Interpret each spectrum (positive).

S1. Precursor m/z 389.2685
[107.085,35] = C8H11+;[133.101,29] = C10H13+;[145.100,41] = C11H13+;[147.116,34] = C11H15+;[157.101,28] = C12H13+;[159.117,45] = C12H15+;[171.116,30] = C13H15+;[173.132,27] = C13H17+;[175.109,24];[183.117,23] = C14H15+;[185.133,22] = C14H17+;[197.133,27] = C15H17+;[209.132,25] = C16H17+;[211.148,40] = C16H19+;[225.163,28] = C17H21+;[227.143,36] = C16H19O+;[229.157,35];[245.151,24];[259.168,23];[335.237,58] = C24H31O+ loss of 3 H2O;[353.249,100];[371.258,69] = C24H35O3+ loss of H2O
ID: The ion is C24H37O4+. Class: Steroids and steroid derivatives. Estimated probability 1.00. tR 4.6 min.

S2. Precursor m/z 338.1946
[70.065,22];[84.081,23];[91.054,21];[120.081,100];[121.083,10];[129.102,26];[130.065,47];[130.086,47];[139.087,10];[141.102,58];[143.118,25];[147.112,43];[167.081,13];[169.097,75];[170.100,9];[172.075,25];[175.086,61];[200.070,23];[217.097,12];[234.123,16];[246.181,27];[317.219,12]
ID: Tentative composition C16H29NNaO5+. Another ion of the same compound would help confirm this. tR 2.7 min.

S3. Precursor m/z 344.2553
[70.065,5] = C4H8N+;[72.082,19];[86.097,100] = C5H12N+;[87.098,14];[110.070,9];[120.081,13] = C8H10N+;[132.081,6] = C9H10N+;[132.103,10];[181.051,9];[185.165,87] = C10H21N2O+;[213.158,5];[215.138,6];[245.187,17] = C12H25N2O3+ loss of C5H9NO;[261.022,5]
ID: Tentatively Val-Leu-Ile, CCC(C)C(NC(=O)C(CC(C)C)NC(=O)C(N)C(C)C)C(=O)O or a related isomer (C17H33N3O4, [M+H]+). Class: Polypeptides. Estimated probability 0.51. tR 3.1 min.
Possible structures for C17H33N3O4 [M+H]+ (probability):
- Val-Ile-Ile, CCC(C)C(NC(=O)C(NC(=O)C(N)C(C)C)C(C)CC)C(=O)O: 0.06
- Val-Ile-Leu, CCC(C)C(NC(=O)C(N)C(C)C)C(=O)NC(CC(C)C)C(=O)O: 0.04
- Val-Leu-Ile, CCC(C)C(NC(=O)C(CC(C)C)NC(=O)C(N)C(C)C)C(=O)O: 0.03
- none of these: 0.87

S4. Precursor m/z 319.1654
[106.065,11] = C7H8N+;[107.074,6];[120.081,4];[124.075,5] = C7H10NO+;[130.065,4];[132.082,8];[134.061,16];[135.069,12];[136.075,6] = C8H10NO+;[148.076,100] = C9H10NO+;[149.081,12];[150.089,4];[166.086,54] = C9H12NO2+;[167.090,4];[175.113,3];[176.070,18] = C10H10NO2+;[194.081,47] = C10H12NO3+;[195.088,4];[196.096,3];[229.135,7];[241.129,4];[257.133,4]
ID: Ion C17H23N2O4+, likely [M+H]+ of C17H22N2O4; structure open. Estimated probability 0.87. tR 3.9 min.

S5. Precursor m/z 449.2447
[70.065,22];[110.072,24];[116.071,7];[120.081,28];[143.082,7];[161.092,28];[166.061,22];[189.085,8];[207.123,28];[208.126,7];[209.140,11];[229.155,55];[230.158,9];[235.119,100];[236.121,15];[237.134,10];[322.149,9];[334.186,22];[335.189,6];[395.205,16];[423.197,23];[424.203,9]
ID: Likely magnesium adduct ion: MgC17H37N4O8+. Estimated probability 0.81. tR 3.5 min.

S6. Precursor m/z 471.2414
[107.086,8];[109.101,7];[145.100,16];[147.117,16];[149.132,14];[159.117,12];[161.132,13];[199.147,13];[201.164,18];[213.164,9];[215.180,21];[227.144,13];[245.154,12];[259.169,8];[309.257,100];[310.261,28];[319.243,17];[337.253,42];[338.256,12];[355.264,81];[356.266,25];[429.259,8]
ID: Ion C24H39O7S+, likely [M+H]+ of C24H38O7S; structure open. tR 4.9 min.

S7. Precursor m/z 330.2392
[70.065,11] = C4H8N+;[72.081,53] = C4H10N+;[73.085,7];[86.081,5];[86.097,20];[91.054,4] = C7H7+;[110.070,8] = C5H8N3+;[120.079,11];[128.107,7] = C7H14NO+;[132.103,6];[142.126,4];[145.033,5];[147.115,4];[149.059,8];[170.060,4];[171.148,100] = C9H19N2O+;[172.149,10];[173.128,20] = C8H17N2O2+;[186.171,5];[199.143,9] = C10H19N2O2+;[211.086,4];[231.171,12]
ID: Ion C16H32N3O4+, likely [M+H]+ of C16H31N3O4; structure open. Estimated probability 0.93. tR 2.9 min.
Possible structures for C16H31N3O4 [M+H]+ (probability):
- Val-Val-Leu, CC(C)CC(NC(=O)C(NC(=O)C(N)C(C)C)C(C)C)C(=O)O: 0.29
- Val-Val-Ile, CCC(C)C(NC(=O)C(NC(=O)C(N)C(C)C)C(C)C)C(=O)O: 0.18
- none of these: 0.53

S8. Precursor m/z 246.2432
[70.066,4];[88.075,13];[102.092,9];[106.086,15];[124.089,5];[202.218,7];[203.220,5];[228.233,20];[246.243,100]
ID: The ion is C14H32NO2+. This scan alone may not settle the call. tR 4.5 min.

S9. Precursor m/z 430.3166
[85.028,9] = C4H5O2+;[95.086,7];[97.065,14] = C6H9O+;[97.102,4] = C7H13+;[107.085,19] = C8H11+;[109.100,7];[113.096,4] = C7H13O+;[121.101,18] = C9H13+;[133.102,5];[135.116,22] = C10H15+;[141.128,7] = C9H17O+;[144.099,9];[149.133,4];[155.143,6] = C10H19O+;[191.180,36];[209.190,19] = C14H25O+;[223.201,7];[227.200,4] = C14H27O2+;[251.198,5];[353.235,14];[428.315,8];[430.314,100] = C23H44NO6+ precursor
ID: The ion is C23H44NO6+. Class: Fatty Acyls. Estimated probability 0.95. tR 5.0 min.

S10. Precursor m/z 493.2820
[70.066,8] = C4H8N+;[86.096,7] = C5H12N+;[119.047,6];[120.081,9] = C8H10N+;[129.102,5] = C6H13N2O+;[129.138,5] = C7H17N2+;[136.077,5];[155.083,6];[155.118,25] = C8H15N2O+;[169.135,6];[171.074,4];[214.195,11];[229.201,21] = C11H25N4O+;[251.070,17] = C16H11O3+;[265.085,84] = C17H13O3+;[266.086,16];[322.138,5];[419.200,7];[450.241,7];[464.256,9];[465.254,6];[493.280,100] = C28H37N4O4+ precursor
ID: Tentatively O=C1CC2NCCCNCCCCN(CCCN1)C(=O)C1c3c(cccc32)OC1c1ccc(O)cc1 or a related isomer (C28H36N4O4, [M+H]+). Estimated probability 0.50. tR 3.0 min.
Possible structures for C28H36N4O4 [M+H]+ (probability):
- O=C1C2c3cc(ccc3OC2c2ccc(O)cc2)C2CC(O)=NCCCN1CCCCNCCCN2: 0.27
- O=C1CC2NCCCNCCCCN(CCCN1)C(=O)C=Cc1ccc(O)c(c1)Oc1ccc2cc1: 0.15
- O=C1CC2NCCCNCCCCN(CCCN1)C(=O)C1c3c(cccc32)OC1c1ccc(O)cc1: 0.14
- none of these: 0.44

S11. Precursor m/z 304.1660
[70.066,3];[86.096,5] = C5H12N+;[98.059,5] = C5H8NO+;[115.055,3];[116.072,4];[120.080,8] = C8H10N+;[130.064,21] = C9H8N+;[132.081,38] = C9H10N+;[133.083,4];[142.065,8] = C10H8N+;[144.081,37] = C10H10N+;[145.081,4];[146.059,15] = C9H8NO+;[147.061,3];[159.092,100] = C10H11N2+;[160.095,14];[170.060,32] = C11H8NO+;[171.064,3];[188.071,34] = C11H10NO2+;[189.077,4];[205.097,3];[287.141,8]
ID: [M+H]+ of C16H21N3O3; probably tryptophylvaline, CC(C)C(NC(=O)C(N)Cc1c[nH]c2ccccc12)C(=O)O or a near isomer. Class: Carboxylic acids and derivatives. Estimated probability 0.71. tR 2.5 min.
Possible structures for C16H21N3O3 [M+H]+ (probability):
- tryptophylvaline, CC(C)C(NC(=O)C(N)Cc1c[nH]c2ccccc12)C(=O)O: 0.71
- none of these: 0.29

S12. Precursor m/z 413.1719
[125.097,4] = C8H13O+;[132.046,4];[142.084,4];[227.081,10] = C13H11N2O2+;[253.054,4];[261.128,3] = C19H17O+;[317.154,6];[339.135,7] = C20H15N6+ loss of C3H6O2;[413.172,100] = C23H21N6O2+ precursor
ID: Tentative composition C23H21N6O2+. Estimated probability 0.50. tR 4.3 min.

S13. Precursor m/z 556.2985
[70.065,12] = C4H8N+;[72.082,6];[86.059,5] = C4H8NO+;[86.099,5];[116.071,10] = C5H10NO2+;[143.079,5];[169.133,20] = C9H17N2O+;[173.092,7] = C7H13N2O3+;[183.148,4];[197.129,22];[209.092,26] = C10H13N2O3+;[212.100,4];[213.124,100] = C10H17N2O3+;[214.128,16];[215.141,6];[227.101,39] = C8H13N5O3+•;[228.105,9];[228.135,5];[229.119,4];[245.115,10] = C13H15N3O2+•;[326.172,6];[344.182,10] = C15H26N3O6+
ID: Ion C25H42N5O9+, likely [M+H]+ of C25H41N5O9; structure open. This scan alone may not settle the call. Estimated probability 0.90. tR 2.7 min.
Possible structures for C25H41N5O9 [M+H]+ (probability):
- CC(=O)NC(C(=O)NC(C(=O)NC(C(=O)N1CCCC1C(=O)N1CCCC1C(=O)O)C(C)C)C(C)O)C(C)O (in silico): 0.19
- none of these: 0.81

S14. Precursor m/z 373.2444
[84.044,21] = C4H6NO+;[84.082,6];[86.096,100] = C5H12N+;[87.101,12];[102.054,20];[120.079,8];[129.064,8];[129.102,5] = C6H13N2O+;[131.118,11] = C6H15N2O+;[132.082,7];[132.102,37] = C6H14NO2+;[141.068,8];[157.133,48] = C8H17N2O+;[181.048,16] = C9H9O4+;[189.125,8];[195.110,6];[197.128,55] = C10H17N2O2+;[208.097,8];[215.140,44];[216.141,14];[242.150,61] = C11H20N3O3+;[243.135,30]
ID: Tentatively Gln-Leu-Ile, CCC(C)C(NC(=O)C(CC(C)C)NC(=O)C(N)CCC(N)=O)C(=O)O or a related isomer (C17H32N4O5, [M+H]+). Estimated probability 0.51. tR 3.0 min.

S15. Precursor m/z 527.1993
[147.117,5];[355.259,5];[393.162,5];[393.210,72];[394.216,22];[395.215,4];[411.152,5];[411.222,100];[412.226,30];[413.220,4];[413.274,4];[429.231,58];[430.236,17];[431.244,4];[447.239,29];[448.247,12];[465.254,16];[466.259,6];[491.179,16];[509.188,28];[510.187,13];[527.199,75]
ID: Mass differences fit H2O to 509.188, 2 H2O to 491.179. tR 4.7 min.

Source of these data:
Species: Acinonyx jubatus
Acquired on: maXis
This injection: treatment: beef-only diet; material: feces; method: C18 UHPLC, maXis Q-TOF, positive mode; extract: 50% methanol
Dataset: SEED - Cheetah diet / livers necrosis study - Ion Identity Networking
Keywords: cheetah, liver, diet, food, fecal
